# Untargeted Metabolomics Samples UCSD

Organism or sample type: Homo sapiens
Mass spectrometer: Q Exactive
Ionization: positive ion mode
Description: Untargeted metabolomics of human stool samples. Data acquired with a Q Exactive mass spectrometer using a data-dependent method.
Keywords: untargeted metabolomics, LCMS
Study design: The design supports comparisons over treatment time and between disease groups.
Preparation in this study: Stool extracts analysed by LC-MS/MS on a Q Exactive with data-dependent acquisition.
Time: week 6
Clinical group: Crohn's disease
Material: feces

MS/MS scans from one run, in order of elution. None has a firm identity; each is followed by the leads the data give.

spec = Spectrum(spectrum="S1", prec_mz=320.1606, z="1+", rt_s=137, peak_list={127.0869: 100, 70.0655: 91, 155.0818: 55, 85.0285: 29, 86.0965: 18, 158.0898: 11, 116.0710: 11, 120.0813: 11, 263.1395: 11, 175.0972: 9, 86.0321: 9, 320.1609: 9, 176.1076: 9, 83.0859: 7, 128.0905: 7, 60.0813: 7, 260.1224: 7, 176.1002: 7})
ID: Tentatively Gly-Phe-Pro, NCC(=O)NC(Cc1ccccc1)C(=O)N1CCCC1C(=O)O or a related isomer (C16H21N3O4, [M+H]+). Estimated probability 0.51.
Peak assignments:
- 320.1609 precursor
- 263.1395 C14H19N2O3+ loss of C2H3NO
- 176.1076 C11H14NO+
- 175.0972 C8H15O4+
- 155.0818 C7H11N2O2+
- 127.0869 C6H11N2O+
- 120.0813 C8H10N+
- 116.0710 C5H10NO2+
- 86.0965 C5H12N+
- 85.0285 C4H5O2+
- 83.0859 C6H11+
- 70.0655 C4H8N+
- 60.0813 C3H10N+
Candidates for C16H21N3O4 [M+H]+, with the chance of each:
- Gly-Phe-Pro, NCC(=O)NC(Cc1ccccc1)C(=O)N1CCCC1C(=O)O: 0.34
- Gly-Pro-Phe, NCC(=O)N1CCCC1C(=O)NC(Cc1ccccc1)C(=O)O: 0.15
- something else: 0.51

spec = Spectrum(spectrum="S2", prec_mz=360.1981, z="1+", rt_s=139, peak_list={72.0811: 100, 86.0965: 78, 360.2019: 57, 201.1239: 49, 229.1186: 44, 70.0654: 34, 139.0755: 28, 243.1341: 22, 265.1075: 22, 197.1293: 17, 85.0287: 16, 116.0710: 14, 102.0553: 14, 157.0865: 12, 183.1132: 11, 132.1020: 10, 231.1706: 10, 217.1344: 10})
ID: By mass alone: 157.0865 C8H13O3+, 139.0755 C8H11O2+, 132.1020 C6H14NO2+, 116.0710 C5H10NO2+, 102.0553 C4H8NO2+, 86.0965 C5H12N+, 85.0287 C4H5O2+, 72.0811 C4H10N+, 70.0654 C4H8N+. Possible markers: 86.0965 (leucine or isoleucine immonium), 70.0654 (proline immonium). Formula candidates: C12H30N3O9+ (89% of fragment height).

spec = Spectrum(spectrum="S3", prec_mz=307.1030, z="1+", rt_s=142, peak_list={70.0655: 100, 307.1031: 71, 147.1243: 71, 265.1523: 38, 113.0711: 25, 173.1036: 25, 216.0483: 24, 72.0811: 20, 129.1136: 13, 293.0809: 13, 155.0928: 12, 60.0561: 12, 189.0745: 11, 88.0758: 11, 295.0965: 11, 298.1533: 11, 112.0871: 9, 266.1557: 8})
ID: By mass alone: 173.1036 C6H13N4O2+, 155.0928 C6H11N4O+, 147.1243 C5H15N4O+, 129.1136 C5H13N4+, 113.0711 C5H9N2O+, 112.0871 C5H10N3+, 88.0758 C4H10NO+, 72.0811 C4H10N+, 70.0655 C4H8N+. Possible markers: 70.0655 (proline immonium).

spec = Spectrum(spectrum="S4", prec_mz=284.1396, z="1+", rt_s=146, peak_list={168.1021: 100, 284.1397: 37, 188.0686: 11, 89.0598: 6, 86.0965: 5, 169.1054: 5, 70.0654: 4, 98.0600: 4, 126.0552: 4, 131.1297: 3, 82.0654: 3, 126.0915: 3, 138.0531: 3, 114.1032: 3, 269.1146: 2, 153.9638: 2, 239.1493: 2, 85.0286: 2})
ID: Tentative composition C16H18N3O2+. Estimated probability 0.61.
Peak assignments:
- 284.1397 precursor
- 168.1021 C9H14NO2+
- 98.0600 C5H8NO+
- 86.0965 C5H12N+
- 70.0654 C4H8N+

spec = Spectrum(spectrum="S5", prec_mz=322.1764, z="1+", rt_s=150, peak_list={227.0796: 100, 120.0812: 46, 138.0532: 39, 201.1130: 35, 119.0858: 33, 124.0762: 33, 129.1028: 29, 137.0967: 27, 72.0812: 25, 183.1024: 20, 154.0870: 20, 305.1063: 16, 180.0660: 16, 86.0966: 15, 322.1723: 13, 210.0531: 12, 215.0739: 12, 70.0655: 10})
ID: Tentative composition C16H24N3O4+. Estimated probability 0.54.
Peak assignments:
- 201.1130 C10H17O4+
- 183.1024 C10H15O3+
- 180.0660 C9H10NO3+
- 154.0870 C8H12NO2+
- 137.0967 C9H13O+
- 129.1028 C6H13N2O+
- 124.0762 C7H10NO+
- 120.0812 C8H10N+
- 119.0858 C9H11+
- 86.0966 C5H12N+
- 72.0812 C4H10N+
- 70.0655 C4H8N+

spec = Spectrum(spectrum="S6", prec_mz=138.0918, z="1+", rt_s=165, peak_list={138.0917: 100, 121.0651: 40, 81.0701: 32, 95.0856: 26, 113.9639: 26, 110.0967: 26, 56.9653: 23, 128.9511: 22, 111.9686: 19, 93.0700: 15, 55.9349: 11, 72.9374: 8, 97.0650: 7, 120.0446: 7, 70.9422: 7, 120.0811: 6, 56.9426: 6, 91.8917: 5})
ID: Tentative composition C8H12NO+. Estimated probability 0.76.
Peak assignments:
- 138.0917 precursor
- 121.0651 C8H9O+ loss of NH3
- 120.0811 C8H10N+ loss of H2O
- 110.0967 C7H12N+ loss of CO
- 97.0650 C6H9O+ loss of C2H3N
- 95.0856 C7H11+ loss of HNCO
- 93.0700 C7H9+ loss of CH3NO
- 81.0701 C6H9+ loss of C2H3NO
Candidates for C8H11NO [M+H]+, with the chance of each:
- 4-hydroxy-2,6-dimethylaniline, Cc1cc(O)cc(C)c1N: 0.17
- 2-Ethyl-3-hydroxy-6-methylpyridine, CCc1nc(C)ccc1O: 0.03
- 4-Amino-2,3-dimethylphenol, Cc1c(N)ccc(O)c1C: 0.03
- something else: 0.77

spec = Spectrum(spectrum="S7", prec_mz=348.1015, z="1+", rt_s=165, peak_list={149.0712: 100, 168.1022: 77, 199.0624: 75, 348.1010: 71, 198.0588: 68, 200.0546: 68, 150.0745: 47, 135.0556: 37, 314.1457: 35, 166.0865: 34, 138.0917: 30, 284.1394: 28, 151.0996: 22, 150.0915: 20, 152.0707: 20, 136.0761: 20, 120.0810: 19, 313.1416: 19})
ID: Tentatively COc1c(C)cnc(CS(=O)(=O)c2nc3ccc(O)cc3[nH]2)c1C or a related isomer (C16H17N3O4S, [M+H]+). Likely class: Benzimidazoles. Estimated probability 0.52.
Peak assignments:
- 348.1010 precursor
- 284.1394 C16H18N3O2+ loss of O2S
- 198.0588 C9H12NO2S+
- 168.1022 C9H14NO2+
- 166.0865 C9H12NO2+
- 152.0707 C8H10NO2+
- 151.0996 C9H13NO+•
- 150.0915 C9H12NO+
- 149.0712 C8H9N2O+
- 138.0917 C8H12NO+
- 136.0761 C8H10NO+
- 135.0556 C7H7N2O+
- 120.0810 C8H10N+
Candidates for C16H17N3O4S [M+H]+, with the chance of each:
- COc1c(C)cnc(CS(=O)(=O)c2nc3ccc(O)cc3[nH]2)c1C: 0.40
- something else: 0.60

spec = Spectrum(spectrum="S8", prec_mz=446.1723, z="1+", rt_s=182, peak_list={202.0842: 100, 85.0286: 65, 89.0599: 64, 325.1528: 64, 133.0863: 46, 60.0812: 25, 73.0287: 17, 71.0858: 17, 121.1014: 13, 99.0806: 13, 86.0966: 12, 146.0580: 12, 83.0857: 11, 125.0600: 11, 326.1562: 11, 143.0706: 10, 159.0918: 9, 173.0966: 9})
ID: By mass alone: 159.0918 C10H11N2+, 143.0706 C7H11O3+, 133.0863 C6H13O3+, 125.0600 C7H9O2+, 121.1014 C9H13+, 99.0806 C6H11O+, 89.0599 C4H9O2+, 86.0966 C5H12N+, 85.0286 C4H5O2+, 83.0857 C6H11+, 73.0287 C3H5O2+, 71.0858 C5H11+, 60.0812 C3H10N+. Possible markers: 133.0863 (polyethylene glycol unit), 89.0599 (polyethylene glycol unit), 85.0286 (the acylcarnitine marker). Formula candidates: C20H29N3NaO5S+ (97% of fragment height).

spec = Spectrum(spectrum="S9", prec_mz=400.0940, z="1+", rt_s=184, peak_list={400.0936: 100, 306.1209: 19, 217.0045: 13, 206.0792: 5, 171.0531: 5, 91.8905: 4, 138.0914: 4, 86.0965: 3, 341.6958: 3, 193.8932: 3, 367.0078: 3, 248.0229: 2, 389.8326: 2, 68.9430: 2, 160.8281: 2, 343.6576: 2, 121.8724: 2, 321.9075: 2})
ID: By mass alone: 138.0914 C8H12NO+, 86.0965 C5H12N+. Possible markers: 86.0965 (leucine or isoleucine immonium). Formula candidates: C17H17F3N3O3S+ (47% of fragment height).

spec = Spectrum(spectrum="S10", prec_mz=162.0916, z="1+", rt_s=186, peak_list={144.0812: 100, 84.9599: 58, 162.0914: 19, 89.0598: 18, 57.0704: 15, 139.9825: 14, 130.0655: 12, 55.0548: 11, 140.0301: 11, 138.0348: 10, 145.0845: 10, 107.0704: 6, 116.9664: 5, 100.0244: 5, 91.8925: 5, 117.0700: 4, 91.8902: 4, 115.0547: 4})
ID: Tentatively Indole-3-ethanol, OCCc1c[nH]c2ccccc12 (C10H11NO, [M+H]+). Estimated probability 0.69.
Peak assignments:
- 162.0914 precursor
- 144.0812 C10H10N+ loss of H2O
- 130.0655 C9H8N+ loss of CH4O
- 117.0700 C9H9+ loss of CH3NO
- 57.0704 C4H9+
- 55.0548 C4H7+
Candidates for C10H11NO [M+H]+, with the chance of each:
- Indole-3-ethanol, OCCc1c[nH]c2ccccc12: 0.69
- something else: 0.31

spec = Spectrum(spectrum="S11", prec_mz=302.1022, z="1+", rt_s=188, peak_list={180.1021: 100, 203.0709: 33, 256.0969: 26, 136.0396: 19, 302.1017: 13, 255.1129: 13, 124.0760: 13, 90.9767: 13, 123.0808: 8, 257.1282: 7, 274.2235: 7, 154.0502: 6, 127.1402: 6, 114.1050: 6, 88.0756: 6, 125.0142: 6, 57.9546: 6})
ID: The ion is C16H16NO5+. A better scan would help confirm this.

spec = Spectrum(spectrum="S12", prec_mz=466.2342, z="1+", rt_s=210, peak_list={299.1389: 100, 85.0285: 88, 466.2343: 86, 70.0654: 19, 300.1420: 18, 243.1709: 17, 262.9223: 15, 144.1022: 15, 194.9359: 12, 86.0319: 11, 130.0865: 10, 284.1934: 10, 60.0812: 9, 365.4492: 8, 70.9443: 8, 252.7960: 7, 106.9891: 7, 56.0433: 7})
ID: Tentative composition C26H32N3O5+. Estimated probability 0.74.
Peak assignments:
- 466.2343 precursor
- 299.1389 C17H19N2O3+
- 243.1709 C12H23N2O3+
- 144.1022 C7H14NO2+
- 130.0865 C6H12NO2+
- 85.0285 C4H5O2+
- 70.0654 C4H8N+
- 60.0812 C3H10N+

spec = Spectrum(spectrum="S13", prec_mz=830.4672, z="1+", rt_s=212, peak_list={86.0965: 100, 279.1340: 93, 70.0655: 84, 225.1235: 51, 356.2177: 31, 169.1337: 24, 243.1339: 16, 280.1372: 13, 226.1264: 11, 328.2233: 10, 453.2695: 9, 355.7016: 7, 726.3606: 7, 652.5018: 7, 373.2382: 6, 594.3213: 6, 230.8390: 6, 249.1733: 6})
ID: C41H64N7O11+; most likely C41H63N7O11 as [M+H]+. No structure assigned. Estimated probability 0.81.
Peak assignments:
- 726.3606 C38H52N3O11+
- 453.2695 C21H41O10+
- 356.2177 C17H30N3O5+
- 328.2233 C16H30N3O4+
- 279.1340 C14H19N2O4+
- 243.1339 C11H19N2O4+
- 225.1235 C11H17N2O3+
- 169.1337 C9H17N2O+
- 86.0965 C5H12N+
- 70.0655 C4H8N+

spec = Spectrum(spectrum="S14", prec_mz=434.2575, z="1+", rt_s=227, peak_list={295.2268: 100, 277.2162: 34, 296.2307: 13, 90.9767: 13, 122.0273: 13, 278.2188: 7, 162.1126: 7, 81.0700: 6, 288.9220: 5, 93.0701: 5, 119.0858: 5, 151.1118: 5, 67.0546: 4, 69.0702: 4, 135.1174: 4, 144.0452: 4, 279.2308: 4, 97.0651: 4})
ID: C21H40NO6S+; most likely C21H39NO6S as [M+H]+. No structure assigned. A better scan would help confirm this. Estimated probability 0.84.
Peak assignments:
- 295.2268 C18H31O3+
- 277.2162 C18H29O2+
- 162.1126 C7H16NO3+
- 151.1118 C10H15O+
- 135.1174 C10H15+
- 122.0273 C3H8NO2S+
- 119.0858 C9H11+
- 93.0701 C7H9+
- 81.0700 C6H9+
- 69.0702 C5H9+
- 67.0546 C5H7+

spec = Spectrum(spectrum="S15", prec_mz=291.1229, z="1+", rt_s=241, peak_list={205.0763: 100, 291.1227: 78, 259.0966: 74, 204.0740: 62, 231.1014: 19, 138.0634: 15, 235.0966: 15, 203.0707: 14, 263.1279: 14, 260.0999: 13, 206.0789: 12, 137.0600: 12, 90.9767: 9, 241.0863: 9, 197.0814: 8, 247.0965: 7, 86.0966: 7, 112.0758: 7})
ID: Tentative composition C16H19O5+.

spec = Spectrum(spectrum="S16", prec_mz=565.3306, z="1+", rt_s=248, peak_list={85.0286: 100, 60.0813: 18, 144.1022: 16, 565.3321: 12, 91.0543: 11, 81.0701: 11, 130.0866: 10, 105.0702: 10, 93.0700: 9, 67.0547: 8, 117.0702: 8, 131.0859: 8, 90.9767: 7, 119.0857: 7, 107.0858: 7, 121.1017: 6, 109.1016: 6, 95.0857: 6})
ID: By mass alone: 144.1022 C7H14NO2+, 131.0859 C10H11+, 130.0866 C6H12NO2+, 121.1017 C9H13+, 119.0857 C9H11+, 117.0702 C9H9+, 109.1016 C8H13+, 107.0858 C8H11+, 105.0702 C8H9+, 95.0857 C7H11+, 93.0700 C7H9+, 91.0543 C7H7+, 85.0286 C4H5O2+, 81.0701 C6H9+, 67.0547 C5H7+, 60.0813 C3H10N+. Possible markers: 85.0286 (the acylcarnitine marker). Formula candidates: C30H49N2O6S+ (89% of fragment height).

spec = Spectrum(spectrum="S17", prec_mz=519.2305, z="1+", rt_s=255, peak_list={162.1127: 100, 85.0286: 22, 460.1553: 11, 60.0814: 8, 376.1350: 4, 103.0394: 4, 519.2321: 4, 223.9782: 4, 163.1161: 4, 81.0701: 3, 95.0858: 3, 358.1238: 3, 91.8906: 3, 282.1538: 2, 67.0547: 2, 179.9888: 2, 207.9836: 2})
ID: By mass alone: 162.1127 C7H16NO3+, 85.0286 C4H5O2+. Possible markers: 85.0286 (the acylcarnitine marker).

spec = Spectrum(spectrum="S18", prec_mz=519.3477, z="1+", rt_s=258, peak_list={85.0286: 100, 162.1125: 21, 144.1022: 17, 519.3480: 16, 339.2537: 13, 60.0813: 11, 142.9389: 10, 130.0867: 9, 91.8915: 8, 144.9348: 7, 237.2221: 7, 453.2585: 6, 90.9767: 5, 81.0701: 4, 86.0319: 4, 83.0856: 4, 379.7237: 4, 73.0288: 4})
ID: By mass alone: 162.1125 C7H16NO3+, 144.1022 C7H14NO2+, 130.0867 C6H12NO2+, 85.0286 C4H5O2+, 60.0813 C3H10N+. Possible markers: 85.0286 (the acylcarnitine marker).

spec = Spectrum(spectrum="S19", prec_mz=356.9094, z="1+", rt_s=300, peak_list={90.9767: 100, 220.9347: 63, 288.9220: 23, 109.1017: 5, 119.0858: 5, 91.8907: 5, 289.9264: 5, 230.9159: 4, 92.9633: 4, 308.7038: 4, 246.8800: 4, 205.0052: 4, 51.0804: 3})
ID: By mass alone: 119.0858 C9H11+, 109.1017 C8H13+.

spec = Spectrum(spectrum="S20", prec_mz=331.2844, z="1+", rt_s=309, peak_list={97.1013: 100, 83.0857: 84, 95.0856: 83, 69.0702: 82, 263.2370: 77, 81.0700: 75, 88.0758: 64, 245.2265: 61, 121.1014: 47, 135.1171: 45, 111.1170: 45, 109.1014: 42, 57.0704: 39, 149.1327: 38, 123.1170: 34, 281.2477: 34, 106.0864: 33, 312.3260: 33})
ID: By mass alone: 123.1170 C9H15+, 121.1014 C9H13+, 111.1170 C8H15+, 109.1014 C8H13+, 106.0864 C4H12NO2+, 97.1013 C7H13+, 95.0856 C7H11+, 88.0758 C4H10NO+, 83.0857 C6H11+, 81.0700 C6H9+, 69.0702 C5H9+, 57.0704 C4H9+.

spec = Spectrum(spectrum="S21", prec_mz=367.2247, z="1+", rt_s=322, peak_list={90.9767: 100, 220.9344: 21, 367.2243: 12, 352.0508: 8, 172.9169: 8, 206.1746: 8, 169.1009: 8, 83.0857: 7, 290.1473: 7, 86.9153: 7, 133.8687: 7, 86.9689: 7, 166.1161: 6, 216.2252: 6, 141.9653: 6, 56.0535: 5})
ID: Tentative composition C19H36KO4+. Another ion of the same compound would help confirm this. Much of the strong signal is not assigned to this ion.

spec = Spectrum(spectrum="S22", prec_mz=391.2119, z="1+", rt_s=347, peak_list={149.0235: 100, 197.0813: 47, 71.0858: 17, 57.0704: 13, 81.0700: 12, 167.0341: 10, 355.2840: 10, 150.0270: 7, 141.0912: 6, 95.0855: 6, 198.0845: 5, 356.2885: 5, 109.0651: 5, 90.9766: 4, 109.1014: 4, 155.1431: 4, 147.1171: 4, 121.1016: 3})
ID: C22H31O6+; most likely C22H30O6 as [M+H]+. No structure assigned. Estimated probability 0.85.
Peak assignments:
- 197.0813 C10H13O4+
- 167.0341 C8H7O4+
- 149.0235 C8H5O3+
- 141.0912 C8H13O2+
- 109.0651 C7H9O+
- 95.0855 C7H11+
- 81.0700 C6H9+
- 71.0858 C5H11+
- 57.0704 C4H9+

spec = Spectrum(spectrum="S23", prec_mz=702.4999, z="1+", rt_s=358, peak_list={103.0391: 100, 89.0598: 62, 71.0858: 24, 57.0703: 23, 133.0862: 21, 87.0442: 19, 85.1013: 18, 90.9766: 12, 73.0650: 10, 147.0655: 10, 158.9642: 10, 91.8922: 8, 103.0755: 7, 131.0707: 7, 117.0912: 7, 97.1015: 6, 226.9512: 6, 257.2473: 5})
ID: Tentatively CCCCCCCCCCCCOCCOCCOCCOCCOCCOCCOCCOCCOCCOCCOCC(=O)O or a related isomer (C34H68O13, [M+NH4]+). Estimated probability 0.53.
Peak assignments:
- 257.2473 C16H33O2+
- 147.0655 C6H11O4+
- 133.0862 C6H13O3+
- 131.0707 C6H11O3+
- 117.0912 C6H13O2+
- 103.0755 C5H11O2+
- 103.0391 C4H7O3+
- 97.1015 C7H13+
- 89.0598 C4H9O2+
- 87.0442 C4H7O2+
- 85.1013 C6H13+
- 73.0650 C4H9O+
- 71.0858 C5H11+
- 57.0703 C4H9+
Candidates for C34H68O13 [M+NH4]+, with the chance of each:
- CCCCCCCCCCCCOCCOCCOCCOCCOCCOCCOCCOCCOCCOCCOCC(=O)O: 0.53
- something else: 0.47

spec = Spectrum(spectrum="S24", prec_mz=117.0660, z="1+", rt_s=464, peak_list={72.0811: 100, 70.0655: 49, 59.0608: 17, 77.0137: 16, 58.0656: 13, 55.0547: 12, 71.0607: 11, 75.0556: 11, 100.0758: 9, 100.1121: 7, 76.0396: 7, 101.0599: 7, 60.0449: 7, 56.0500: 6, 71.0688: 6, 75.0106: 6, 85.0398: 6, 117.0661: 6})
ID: C4H9N2O2+; most likely C4H8N2O2 as [M+H]+. No structure assigned. Much of the strong signal is not assigned to this ion.
